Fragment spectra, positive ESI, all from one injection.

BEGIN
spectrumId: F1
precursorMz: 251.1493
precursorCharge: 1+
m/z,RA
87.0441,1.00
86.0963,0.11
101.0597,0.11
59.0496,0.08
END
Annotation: Low-mass fragments fit 101.0597 C5H9O2+, 87.0441 C4H7O2+, 86.0963 C5H12N+, 59.0496 C3H7O+. Retention time: 144 s.

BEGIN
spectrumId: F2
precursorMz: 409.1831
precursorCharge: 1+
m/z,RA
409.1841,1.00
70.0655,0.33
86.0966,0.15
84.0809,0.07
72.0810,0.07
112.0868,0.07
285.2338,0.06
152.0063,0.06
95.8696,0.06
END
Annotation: Ranked ion formulas (unconfirmed): C17H25N6O6+ (80% of fragment height). Low-mass fragments fit 112.0868 C5H10N3+, 86.0966 C5H12N+, 84.0809 C5H10N+, 72.0810 C4H10N+, 70.0655 C4H8N+. Possible markers: 86.0966 (leucine or isoleucine immonium), 84.0809 (lysine or pipecolate immonium), 70.0655 (proline immonium). Retention time: 146 s.

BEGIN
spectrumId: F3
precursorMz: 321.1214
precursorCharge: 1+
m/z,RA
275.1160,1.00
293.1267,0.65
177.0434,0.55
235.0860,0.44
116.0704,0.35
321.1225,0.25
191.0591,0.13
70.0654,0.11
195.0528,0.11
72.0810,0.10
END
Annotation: Neutral losses: CO to 293.1267, CH2O2 to 275.1160. Low-mass fragments fit 116.0704 C5H10NO2+, 72.0810 C4H10N+, 70.0654 C4H8N+. Retention time: 147 s.

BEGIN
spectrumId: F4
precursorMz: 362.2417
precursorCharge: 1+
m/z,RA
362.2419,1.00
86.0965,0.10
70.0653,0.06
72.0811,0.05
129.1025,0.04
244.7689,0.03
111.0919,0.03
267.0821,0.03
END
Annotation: C18H33N3NaO3+; most likely C18H33N3O3 as [M+Na]+. No structure assigned. This ion alone may not settle the call. Retention time: 147 s.

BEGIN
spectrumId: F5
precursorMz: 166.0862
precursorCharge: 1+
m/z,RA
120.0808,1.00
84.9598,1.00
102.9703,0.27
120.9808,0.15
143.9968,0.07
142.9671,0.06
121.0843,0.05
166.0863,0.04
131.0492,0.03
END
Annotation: The ion is C9H12NO2+. May be an in-source fragment. Much of the strong signal is not assigned to this ion. Retention time: 155 s.

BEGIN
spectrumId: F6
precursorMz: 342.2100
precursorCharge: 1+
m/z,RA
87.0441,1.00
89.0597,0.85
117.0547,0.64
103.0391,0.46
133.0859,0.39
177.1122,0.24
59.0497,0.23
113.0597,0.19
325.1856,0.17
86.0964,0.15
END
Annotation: Low-mass fragments fit 133.0859 C6H13O3+, 117.0547 C5H9O3+, 103.0391 C4H7O3+, 89.0597 C4H9O2+, 87.0441 C4H7O2+. Possible markers: 133.0859 (polyethylene glycol unit), 89.0597 (polyethylene glycol unit). Retention time: 155 s.

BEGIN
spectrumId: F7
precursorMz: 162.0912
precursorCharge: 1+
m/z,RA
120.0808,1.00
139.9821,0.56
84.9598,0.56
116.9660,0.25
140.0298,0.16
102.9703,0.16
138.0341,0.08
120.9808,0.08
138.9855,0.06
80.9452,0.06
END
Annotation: Tentative composition C10H12NO+. May be an in-source fragment. Much of the strong signal is not assigned to this ion. Retention time: 156 s.

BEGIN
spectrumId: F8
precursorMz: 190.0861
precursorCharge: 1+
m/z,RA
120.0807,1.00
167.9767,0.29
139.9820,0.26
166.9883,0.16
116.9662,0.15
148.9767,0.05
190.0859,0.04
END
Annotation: [M+H-H2O]+ of C11H13NO3; best candidate, uncertain: N-acetylphenylalanine, CC(=O)NC(Cc1ccccc1)C(=O)O. Retention time: 157 s.
Candidates, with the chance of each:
- N-acetylphenylalanine, CC(=O)NC(Cc1ccccc1)C(=O)O as [M+H-H2O]+ (0.59)
- 4-benzyl-2-methyl-4H-1,3-oxazol-5-one, CC1=NC(Cc2ccccc2)C(=O)O1 as [M+H]+ (0.07)
- something else (0.34)

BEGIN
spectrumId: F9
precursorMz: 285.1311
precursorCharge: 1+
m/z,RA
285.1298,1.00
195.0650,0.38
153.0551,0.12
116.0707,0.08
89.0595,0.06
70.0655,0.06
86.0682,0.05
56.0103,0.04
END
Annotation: Low-mass fragments fit 116.0707 C5H10NO2+, 89.0595 C4H9O2+, 70.0655 C4H8N+. Possible markers: 89.0595 (polyethylene glycol unit). Retention time: 169 s.

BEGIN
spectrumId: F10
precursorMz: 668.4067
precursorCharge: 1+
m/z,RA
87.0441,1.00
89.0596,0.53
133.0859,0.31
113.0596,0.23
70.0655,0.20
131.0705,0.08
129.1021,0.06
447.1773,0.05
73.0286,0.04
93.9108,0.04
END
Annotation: Low-mass fragments fit 133.0859 C6H13O3+, 113.0596 C6H9O2+, 89.0596 C4H9O2+, 87.0441 C4H7O2+, 70.0655 C4H8N+. Possible markers: 133.0859 (polyethylene glycol unit), 89.0596 (polyethylene glycol unit), 70.0655 (proline immonium). Retention time: 181 s.

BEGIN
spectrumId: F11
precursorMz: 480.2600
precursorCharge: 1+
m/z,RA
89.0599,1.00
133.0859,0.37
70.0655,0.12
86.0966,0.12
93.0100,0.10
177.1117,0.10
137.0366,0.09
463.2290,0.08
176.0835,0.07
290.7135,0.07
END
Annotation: Low-mass fragments fit 133.0859 C6H13O3+, 89.0599 C4H9O2+, 86.0966 C5H12N+, 70.0655 C4H8N+. Possible markers: 133.0859 (polyethylene glycol unit), 89.0599 (polyethylene glycol unit). Retention time: 185 s.

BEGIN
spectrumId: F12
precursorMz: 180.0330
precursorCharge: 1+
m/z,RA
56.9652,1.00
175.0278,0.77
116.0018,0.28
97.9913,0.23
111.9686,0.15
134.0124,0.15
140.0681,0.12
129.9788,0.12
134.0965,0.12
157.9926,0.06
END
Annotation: Reads as calcium adduct ion (CaC7H10NO2+). Retention time: 193 s.

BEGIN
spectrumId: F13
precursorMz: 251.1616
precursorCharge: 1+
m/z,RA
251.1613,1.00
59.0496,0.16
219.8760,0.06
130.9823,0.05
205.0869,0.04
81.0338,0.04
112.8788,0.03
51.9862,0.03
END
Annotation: Low-mass fragments fit 59.0496 C3H7O+. Retention time: 207 s.

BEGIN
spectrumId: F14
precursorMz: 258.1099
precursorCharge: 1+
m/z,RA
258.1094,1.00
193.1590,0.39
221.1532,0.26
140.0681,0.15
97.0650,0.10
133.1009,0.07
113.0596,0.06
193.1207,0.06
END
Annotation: Low-mass fragments fit 133.1009 C10H13+, 113.0596 C6H9O2+, 97.0650 C6H9O+. Retention time: 223 s.

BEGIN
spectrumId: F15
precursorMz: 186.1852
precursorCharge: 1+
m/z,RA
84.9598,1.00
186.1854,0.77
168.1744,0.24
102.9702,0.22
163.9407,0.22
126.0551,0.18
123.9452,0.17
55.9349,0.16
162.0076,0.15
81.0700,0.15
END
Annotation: Tentative composition C11H24NO+. Much of the strong signal is not assigned to this ion. Retention time: 226 s.

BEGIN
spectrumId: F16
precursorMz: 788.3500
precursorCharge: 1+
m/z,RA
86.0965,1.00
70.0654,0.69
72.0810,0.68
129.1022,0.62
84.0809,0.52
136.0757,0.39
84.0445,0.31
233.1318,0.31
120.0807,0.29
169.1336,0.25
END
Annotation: Low-mass fragments fit 129.1022 C6H13N2O+, 86.0965 C5H12N+, 84.0809 C5H10N+, 72.0810 C4H10N+, 70.0654 C4H8N+. Possible markers: 86.0965 (leucine or isoleucine immonium), 84.0809 (lysine or pipecolate immonium), 70.0654 (proline immonium). Retention time: 230 s.

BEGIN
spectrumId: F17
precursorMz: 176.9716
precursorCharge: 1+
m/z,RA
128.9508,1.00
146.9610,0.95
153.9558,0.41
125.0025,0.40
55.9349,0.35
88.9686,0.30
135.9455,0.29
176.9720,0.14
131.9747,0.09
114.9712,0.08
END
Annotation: Likely inorganic or metal-containing ion. Retention time: 233 s.

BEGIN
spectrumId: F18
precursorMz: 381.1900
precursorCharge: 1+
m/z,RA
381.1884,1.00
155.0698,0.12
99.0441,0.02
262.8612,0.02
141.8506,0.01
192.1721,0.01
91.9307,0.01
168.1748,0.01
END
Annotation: Low-mass fragments fit 168.1748 C11H22N+, 99.0441 C5H7O2+. Retention time: 234 s.

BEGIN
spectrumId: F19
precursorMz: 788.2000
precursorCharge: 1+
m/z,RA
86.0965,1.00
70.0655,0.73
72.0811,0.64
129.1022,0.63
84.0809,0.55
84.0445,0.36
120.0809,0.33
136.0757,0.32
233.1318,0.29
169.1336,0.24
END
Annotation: Low-mass fragments fit 129.1022 C6H13N2O+, 86.0965 C5H12N+, 84.0809 C5H10N+, 72.0811 C4H10N+, 70.0655 C4H8N+. Possible markers: 86.0965 (leucine or isoleucine immonium), 84.0809 (lysine or pipecolate immonium), 70.0655 (proline immonium). Retention time: 234 s.

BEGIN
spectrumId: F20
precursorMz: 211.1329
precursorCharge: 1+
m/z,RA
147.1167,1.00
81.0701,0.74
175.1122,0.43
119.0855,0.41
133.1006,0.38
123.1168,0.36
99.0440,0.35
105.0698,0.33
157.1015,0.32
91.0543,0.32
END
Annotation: A weak lead: FA 12:2;O2, C12H20O4, [M+H-H2O]+. Retention time: 242 s.

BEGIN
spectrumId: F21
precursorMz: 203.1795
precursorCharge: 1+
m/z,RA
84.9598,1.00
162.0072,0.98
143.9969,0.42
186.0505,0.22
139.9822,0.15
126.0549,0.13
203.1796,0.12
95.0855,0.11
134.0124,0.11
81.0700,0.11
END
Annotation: The ion is C15H23+. May be an in-source fragment. Much of the strong signal is not assigned to this ion. Retention time: 245 s.

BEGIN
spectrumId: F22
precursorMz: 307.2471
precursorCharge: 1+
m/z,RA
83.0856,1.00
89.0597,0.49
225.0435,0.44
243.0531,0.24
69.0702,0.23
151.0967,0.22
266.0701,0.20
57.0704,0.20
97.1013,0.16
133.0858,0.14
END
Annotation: C16H35O5+; most likely C16H34O5 as [M+H]+. No structure assigned. Retention time: 247 s.
Candidates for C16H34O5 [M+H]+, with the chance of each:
- 10-[2-[2-(2-hydroxyethoxy)ethoxy]ethoxy]decan-1-ol, OCCCCCCCCCCOCCOCCOCCO (in silico) (0.13)
- something else (0.87)

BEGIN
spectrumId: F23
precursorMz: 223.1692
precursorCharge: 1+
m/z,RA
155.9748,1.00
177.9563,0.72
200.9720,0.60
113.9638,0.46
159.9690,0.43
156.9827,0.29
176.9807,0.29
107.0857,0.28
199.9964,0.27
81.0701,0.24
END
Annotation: Tentative composition C14H23O2+. This ion alone may not settle the call. Much of the strong signal is not assigned to this ion. Retention time: 257 s.

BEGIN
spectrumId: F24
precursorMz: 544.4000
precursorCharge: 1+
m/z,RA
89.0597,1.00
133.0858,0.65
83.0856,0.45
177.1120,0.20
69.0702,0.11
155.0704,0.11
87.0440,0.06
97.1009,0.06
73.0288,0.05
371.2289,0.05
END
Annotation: Low-mass fragments fit 155.0704 C8H11O3+, 133.0858 C6H13O3+, 89.0597 C4H9O2+, 83.0856 C6H11+, 69.0702 C5H9+. Possible markers: 133.0858 (polyethylene glycol unit), 89.0597 (polyethylene glycol unit). Retention time: 267 s.

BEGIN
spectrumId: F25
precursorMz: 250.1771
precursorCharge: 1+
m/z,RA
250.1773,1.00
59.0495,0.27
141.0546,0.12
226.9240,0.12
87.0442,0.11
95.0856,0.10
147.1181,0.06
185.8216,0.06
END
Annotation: C13H25NNaO2+; most likely C13H25NO2 as [M+Na]+. No structure assigned. This ion alone may not settle the call. Retention time: 282 s.

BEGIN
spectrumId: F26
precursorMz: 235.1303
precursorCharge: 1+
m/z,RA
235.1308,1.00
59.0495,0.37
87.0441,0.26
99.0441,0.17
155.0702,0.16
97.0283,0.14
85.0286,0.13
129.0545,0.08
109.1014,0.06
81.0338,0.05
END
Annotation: C12H20NaO3+; most likely C12H20O3 as [M+Na]+. No structure assigned. This ion alone may not settle the call. Retention time: 284 s.

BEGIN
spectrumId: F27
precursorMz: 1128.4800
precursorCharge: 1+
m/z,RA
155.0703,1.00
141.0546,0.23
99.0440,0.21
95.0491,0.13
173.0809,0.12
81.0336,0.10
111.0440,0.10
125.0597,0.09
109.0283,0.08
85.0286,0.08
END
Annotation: Low-mass fragments fit 173.0809 C8H13O4+, 155.0703 C8H11O3+, 141.0546 C7H9O3+, 99.0440 C5H7O2+, 95.0491 C6H7O+. Retention time: 291 s.

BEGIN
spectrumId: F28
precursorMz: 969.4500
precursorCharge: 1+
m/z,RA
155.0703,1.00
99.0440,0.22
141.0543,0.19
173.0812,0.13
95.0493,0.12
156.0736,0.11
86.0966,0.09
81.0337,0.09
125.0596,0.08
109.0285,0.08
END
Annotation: Low-mass fragments fit 173.0812 C8H13O4+, 155.0703 C8H11O3+, 141.0543 C7H9O3+, 99.0440 C5H7O2+, 95.0493 C6H7O+. Retention time: 294 s.

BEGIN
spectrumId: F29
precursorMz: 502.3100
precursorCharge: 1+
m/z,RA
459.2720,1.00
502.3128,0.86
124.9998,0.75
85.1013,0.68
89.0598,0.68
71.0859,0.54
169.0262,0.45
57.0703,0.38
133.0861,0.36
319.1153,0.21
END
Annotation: Low-mass fragments fit 133.0861 C6H13O3+, 89.0598 C4H9O2+, 85.1013 C6H13+, 71.0859 C5H11+, 57.0703 C4H9+. Possible markers: 133.0861 (polyethylene glycol unit), 89.0598 (polyethylene glycol unit). Retention time: 297 s.

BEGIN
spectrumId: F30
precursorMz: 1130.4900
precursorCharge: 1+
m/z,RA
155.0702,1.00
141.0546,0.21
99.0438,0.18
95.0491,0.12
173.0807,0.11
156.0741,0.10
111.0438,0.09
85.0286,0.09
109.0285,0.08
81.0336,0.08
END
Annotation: Low-mass fragments fit 173.0807 C8H13O4+, 155.0702 C8H11O3+, 141.0546 C7H9O3+, 99.0438 C5H7O2+, 95.0491 C6H7O+. Retention time: 302 s.

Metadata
Organism: Homo sapiens
MS platform: Q Exactive
Preparation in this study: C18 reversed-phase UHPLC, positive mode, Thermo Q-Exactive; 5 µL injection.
This injection: method: C18 reversed-phase, positive mode, Q Exactive; time: 10:00
Data set: SEED - - part 1 Jan 2018
Tags: SEED, Human
Repository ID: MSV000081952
